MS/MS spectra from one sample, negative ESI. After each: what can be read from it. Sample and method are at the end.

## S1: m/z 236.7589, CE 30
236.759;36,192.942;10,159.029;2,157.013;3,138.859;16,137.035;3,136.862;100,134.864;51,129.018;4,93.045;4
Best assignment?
Likely inorganic or metal-containing ion. Retention 1.7 min.

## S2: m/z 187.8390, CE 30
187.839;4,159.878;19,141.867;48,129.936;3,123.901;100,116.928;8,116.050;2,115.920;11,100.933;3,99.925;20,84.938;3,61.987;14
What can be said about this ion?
Likely inorganic or metal-containing ion. Retention 1.7 min.

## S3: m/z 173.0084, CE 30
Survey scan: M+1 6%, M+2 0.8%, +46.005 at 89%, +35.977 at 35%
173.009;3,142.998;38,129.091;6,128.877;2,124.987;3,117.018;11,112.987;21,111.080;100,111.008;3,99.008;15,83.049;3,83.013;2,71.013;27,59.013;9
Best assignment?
The ion is C6H5O6-. Class: Lactones. Retention 1.5 min.
Annotated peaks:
  59.013 = C2H3O2- (C4H2O4 lost)
  71.013 = C3H3O2- (C3H2O4 lost)
  99.008 = C4H3O3- (C2H2O3 lost)
  112.987 = C4HO4- (C2H4O2 lost)
  117.018 = C4H5O4- (C2O2 lost)
  142.998 = C5H3O5- (CH2O lost)
  173.009 = C6H5O6- (precursor)

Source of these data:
Sample origin: Arabidopsis thaliana
MS platform: Thermo Q Exactive HF hybrid Orbitrap
Method: HILIC amide, negative mode
Material: plant tissue
Dataset: Arabidopsis Nit1 knockout metabolomics
